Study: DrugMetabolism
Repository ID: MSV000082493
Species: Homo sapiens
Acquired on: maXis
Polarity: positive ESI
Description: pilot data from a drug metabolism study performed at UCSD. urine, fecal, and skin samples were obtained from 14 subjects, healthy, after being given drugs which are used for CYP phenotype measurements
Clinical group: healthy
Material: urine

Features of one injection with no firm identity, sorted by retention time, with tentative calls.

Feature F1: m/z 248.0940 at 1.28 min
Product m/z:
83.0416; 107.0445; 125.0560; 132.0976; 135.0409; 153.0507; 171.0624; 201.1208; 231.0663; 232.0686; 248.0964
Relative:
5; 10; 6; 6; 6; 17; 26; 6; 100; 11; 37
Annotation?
Ion formula probably C10H18NO4S+. A better scan would help confirm this.
Peak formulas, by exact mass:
- 248.0964 precursor
- 231.0663 C10H15O4S+ (NH3 lost)

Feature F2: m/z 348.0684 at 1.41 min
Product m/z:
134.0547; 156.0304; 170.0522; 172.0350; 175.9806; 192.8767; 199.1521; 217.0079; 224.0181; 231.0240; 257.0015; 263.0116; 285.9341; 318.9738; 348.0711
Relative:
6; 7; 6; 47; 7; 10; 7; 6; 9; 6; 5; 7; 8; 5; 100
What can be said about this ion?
Ion formula probably C14H15NNaO8+. This ion alone may not settle the call.
Peak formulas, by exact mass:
- 348.0711 precursor
- 231.0240 C10H8NaO5+
- 224.0181 C9H6NO6+
- 217.0079 C9H6NaO5+
- 172.0350 C8H7NNaO2+

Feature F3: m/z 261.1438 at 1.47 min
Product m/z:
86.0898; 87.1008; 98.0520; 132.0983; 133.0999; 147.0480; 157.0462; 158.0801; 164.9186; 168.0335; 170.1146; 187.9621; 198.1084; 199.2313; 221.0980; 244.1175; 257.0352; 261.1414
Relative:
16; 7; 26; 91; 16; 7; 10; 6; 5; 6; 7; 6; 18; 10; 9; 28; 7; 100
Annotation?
Ion formula probably C11H21N2O5+.

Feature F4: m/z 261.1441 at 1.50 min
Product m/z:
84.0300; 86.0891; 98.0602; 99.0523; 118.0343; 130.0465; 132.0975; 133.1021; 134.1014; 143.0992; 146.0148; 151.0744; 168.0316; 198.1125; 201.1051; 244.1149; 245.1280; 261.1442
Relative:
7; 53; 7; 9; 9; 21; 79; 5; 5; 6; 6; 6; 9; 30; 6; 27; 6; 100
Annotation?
Likely formula C11H20N2O5 ([M+H]+, ion C11H21N2O5+).

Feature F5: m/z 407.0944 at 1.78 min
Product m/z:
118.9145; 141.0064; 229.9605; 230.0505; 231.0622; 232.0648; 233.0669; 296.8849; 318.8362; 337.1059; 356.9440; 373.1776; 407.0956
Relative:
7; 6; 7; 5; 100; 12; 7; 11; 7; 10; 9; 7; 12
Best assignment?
Likely formula C17H20O10 ([M+Na]+, ion C17H20NaO10+). This ion alone may not settle the call.
Peak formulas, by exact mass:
- 407.0956 precursor
- 231.0622 C11H12NaO4+

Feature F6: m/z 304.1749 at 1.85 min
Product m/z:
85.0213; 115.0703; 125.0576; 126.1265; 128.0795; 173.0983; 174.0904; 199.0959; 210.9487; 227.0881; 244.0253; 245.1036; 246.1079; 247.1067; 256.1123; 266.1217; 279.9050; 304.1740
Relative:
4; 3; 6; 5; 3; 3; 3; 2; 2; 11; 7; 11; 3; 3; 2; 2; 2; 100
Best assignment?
Ion formula probably C14H26NO6+. A better scan would help confirm this.

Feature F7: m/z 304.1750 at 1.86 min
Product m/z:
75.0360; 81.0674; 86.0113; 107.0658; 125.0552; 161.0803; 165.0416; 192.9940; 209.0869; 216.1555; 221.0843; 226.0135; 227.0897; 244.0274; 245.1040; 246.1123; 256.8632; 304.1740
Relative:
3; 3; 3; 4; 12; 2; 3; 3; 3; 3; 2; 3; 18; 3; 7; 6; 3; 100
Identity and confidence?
Ion formula probably C14H26NO6+. A better scan would help confirm this.

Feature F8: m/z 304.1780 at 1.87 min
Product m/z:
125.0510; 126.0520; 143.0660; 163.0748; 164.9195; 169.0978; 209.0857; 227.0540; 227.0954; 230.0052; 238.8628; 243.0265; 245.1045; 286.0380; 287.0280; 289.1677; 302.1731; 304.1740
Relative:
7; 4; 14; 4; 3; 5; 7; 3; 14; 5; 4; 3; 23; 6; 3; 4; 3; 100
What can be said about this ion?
Ion formula probably C14H26NO6+. A better scan would help confirm this.

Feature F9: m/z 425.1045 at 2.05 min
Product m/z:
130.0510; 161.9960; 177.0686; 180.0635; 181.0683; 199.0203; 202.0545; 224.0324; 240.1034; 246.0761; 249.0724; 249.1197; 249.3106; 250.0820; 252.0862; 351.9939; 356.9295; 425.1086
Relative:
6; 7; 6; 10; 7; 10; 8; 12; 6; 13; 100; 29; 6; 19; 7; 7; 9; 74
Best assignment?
Ranked ion formulas (unconfirmed): C15H25N2O8S2+ (81% of fragment height). Losses from the precursor: C6H8O6 to 249.0724.

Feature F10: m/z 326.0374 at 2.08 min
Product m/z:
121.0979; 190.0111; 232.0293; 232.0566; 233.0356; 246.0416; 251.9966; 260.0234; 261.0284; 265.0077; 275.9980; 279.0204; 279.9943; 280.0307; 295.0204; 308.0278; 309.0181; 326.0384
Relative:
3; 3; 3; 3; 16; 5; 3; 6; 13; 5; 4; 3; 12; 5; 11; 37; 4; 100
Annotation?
[M+H]+ of C11H11N5O3S2, probably Urothion, CSc1c(C(O)CO)sc2nc3nc(N)[nH]c(=O)c3nc12.
Chance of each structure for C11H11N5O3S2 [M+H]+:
- Urothion, CSc1c(C(O)CO)sc2nc3nc(N)[nH]c(=O)c3nc12, p=0.73
- other, p=0.27
Peak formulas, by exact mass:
- 326.0384 precursor
- 308.0278 C11H10N5O2S2+ (H2O lost)
- 280.0307 C10H10N5OS2+ (CH2O2 lost)
- 279.9943 C9H6N5O2S2+ (C2H6O lost)
- 275.9980 C10H6N5OS2+ (CH6O2 lost)
- 246.0416 C10H8N5OS+ (CH4O2S lost)

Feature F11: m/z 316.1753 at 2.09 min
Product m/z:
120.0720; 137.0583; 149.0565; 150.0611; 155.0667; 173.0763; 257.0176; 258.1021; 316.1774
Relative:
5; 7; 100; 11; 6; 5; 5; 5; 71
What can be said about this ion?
Ion formula probably C15H26NO6+. Much of the strong signal is not assigned to this ion.

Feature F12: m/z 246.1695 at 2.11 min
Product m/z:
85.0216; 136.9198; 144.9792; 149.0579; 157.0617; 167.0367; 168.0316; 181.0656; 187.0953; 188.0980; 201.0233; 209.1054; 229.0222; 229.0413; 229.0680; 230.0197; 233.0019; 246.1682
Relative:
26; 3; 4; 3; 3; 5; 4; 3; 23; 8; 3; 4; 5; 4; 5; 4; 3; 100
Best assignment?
Ion formula probably C12H24NO4+. A better scan would help confirm this.

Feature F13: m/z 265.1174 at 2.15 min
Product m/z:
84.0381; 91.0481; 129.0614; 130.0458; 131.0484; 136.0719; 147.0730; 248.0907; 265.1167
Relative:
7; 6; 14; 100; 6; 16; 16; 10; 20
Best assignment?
Best structure, with high confidence: Phenylacetylglutamine, NC(=O)CCC(NC(=O)Cc1ccccc1)C(=O)O (C13H16N2O4, [M+H]+). Much of the strong signal is not assigned to this ion.

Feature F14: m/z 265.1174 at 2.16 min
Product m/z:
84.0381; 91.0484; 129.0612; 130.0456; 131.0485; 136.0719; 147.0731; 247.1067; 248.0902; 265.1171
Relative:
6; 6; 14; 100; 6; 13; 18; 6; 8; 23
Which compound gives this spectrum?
Best structure, with high confidence: Phenylacetylglutamine, NC(=O)CCC(NC(=O)Cc1ccccc1)C(=O)O (C13H16N2O4, [M+H]+). Much of the strong signal is not assigned to this ion.

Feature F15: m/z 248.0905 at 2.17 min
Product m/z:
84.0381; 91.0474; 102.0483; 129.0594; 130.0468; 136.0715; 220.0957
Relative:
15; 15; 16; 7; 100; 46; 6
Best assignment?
Ion formula probably C11H15NNaO4+. This ion alone may not settle the call.
Peak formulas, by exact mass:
- 220.0957 C10H15NNaO3+ (CO lost)
- 136.0715 C6H11NNaO+
- 130.0468 C3H9NNaO3+

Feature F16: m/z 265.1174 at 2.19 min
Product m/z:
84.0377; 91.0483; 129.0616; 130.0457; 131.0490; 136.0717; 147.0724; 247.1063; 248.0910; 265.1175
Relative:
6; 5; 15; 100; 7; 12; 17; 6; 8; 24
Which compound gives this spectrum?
Best structure, with high confidence: Phenylacetylglutamine, NC(=O)CCC(NC(=O)Cc1ccccc1)C(=O)O (C13H16N2O4, [M+H]+). Much of the strong signal is not assigned to this ion.

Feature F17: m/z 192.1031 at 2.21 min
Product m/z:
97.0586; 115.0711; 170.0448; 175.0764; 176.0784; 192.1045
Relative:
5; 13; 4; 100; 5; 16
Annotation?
Ion formula probably C8H18NO2S+.
Peak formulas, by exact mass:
- 192.1045 precursor
- 175.0764 C8H15O2S+ (NH3 lost)

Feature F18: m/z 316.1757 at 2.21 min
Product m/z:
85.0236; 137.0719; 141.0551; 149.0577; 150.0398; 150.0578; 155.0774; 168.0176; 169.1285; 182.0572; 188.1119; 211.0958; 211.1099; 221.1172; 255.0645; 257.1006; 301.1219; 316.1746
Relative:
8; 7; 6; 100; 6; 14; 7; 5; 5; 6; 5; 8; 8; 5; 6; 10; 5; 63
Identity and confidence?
[M+NH4]+ of C15H22O6; best candidate, uncertain: 2-[2-[2-(2-hydroxyethoxy)ethoxy]ethoxy]ethyl benzoate, O=C(OCCOCCOCCOCCO)c1ccccc1. A better scan would help confirm this.
Chance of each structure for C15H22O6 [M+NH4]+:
- 2-[2-[2-(2-hydroxyethoxy)ethoxy]ethoxy]ethyl benzoate, O=C(OCCOCCOCCOCCO)c1ccccc1, p=0.69
- other, p=0.31
Peak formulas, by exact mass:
- 316.1746 precursor
- 257.1006 C12H17O6+ (C3H9N lost)
- 221.1172 C13H17O3+ (C2H9NO3 lost)
- 211.0958 C11H15O4+
- 150.0398 C4H8NO5+
- 149.0577 C9H9O2+
- 141.0551 C7H9O3+

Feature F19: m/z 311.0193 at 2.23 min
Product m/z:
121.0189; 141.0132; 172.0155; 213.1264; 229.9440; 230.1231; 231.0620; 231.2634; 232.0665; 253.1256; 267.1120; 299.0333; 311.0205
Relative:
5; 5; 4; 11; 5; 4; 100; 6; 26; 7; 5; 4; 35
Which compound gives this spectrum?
Likely formula C11H12O7S ([M+Na]+, ion C11H12NaO7S+). This ion alone may not settle the call.
Peak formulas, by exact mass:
- 311.0205 precursor
- 231.0620 C11H12NaO4+ (SO3 lost)

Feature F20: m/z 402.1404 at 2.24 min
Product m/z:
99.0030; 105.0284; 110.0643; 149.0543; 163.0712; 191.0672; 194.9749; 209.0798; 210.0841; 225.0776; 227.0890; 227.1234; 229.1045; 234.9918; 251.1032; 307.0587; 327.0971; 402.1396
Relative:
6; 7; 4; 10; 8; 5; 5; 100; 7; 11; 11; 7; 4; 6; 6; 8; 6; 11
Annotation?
Likely formula C17H20O10 ([M+NH4]+, ion C17H24NO10+). A better scan would help confirm this.
Peak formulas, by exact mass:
- 402.1396 precursor
- 229.1045 C11H17O5+
- 227.0890 C11H15O5+
- 209.0798 C11H13O4+
- 194.9749 C4H3O9+

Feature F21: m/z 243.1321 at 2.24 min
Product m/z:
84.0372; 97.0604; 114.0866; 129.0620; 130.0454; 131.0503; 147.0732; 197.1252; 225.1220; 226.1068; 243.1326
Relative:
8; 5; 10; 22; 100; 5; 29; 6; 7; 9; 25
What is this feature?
Likely formula C11H18N2O4 ([M+H]+, ion C11H19N2O4+). Much of the strong signal is not assigned to this ion.

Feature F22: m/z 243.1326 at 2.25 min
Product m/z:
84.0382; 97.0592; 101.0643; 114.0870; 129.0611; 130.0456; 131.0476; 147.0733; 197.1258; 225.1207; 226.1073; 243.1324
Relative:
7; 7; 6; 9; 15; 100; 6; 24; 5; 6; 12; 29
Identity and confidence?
Likely formula C11H18N2O4 ([M+H]+, ion C11H19N2O4+). Much of the strong signal is not assigned to this ion.

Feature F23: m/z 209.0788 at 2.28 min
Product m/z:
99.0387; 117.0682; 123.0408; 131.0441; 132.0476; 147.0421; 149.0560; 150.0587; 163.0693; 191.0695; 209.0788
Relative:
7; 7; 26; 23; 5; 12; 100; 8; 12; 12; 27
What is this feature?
Composition C11H13O4+; not identified further. A better scan would help confirm this. Much of the strong signal is not assigned to this ion.

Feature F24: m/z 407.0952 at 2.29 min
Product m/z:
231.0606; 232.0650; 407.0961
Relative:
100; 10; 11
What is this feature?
Likely formula C17H20O10 ([M+Na]+, ion C17H20NaO10+). This ion alone may not settle the call.
Peak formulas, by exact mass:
- 407.0961 precursor
- 231.0606 C11H12NaO4+

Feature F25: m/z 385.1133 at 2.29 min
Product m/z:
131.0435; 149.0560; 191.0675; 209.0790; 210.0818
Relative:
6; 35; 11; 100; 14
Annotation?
Ranked ion formulas (unconfirmed): C18H17N4O6+ (96% of fragment height). Losses from the precursor: C6H8O6 to 209.0790.
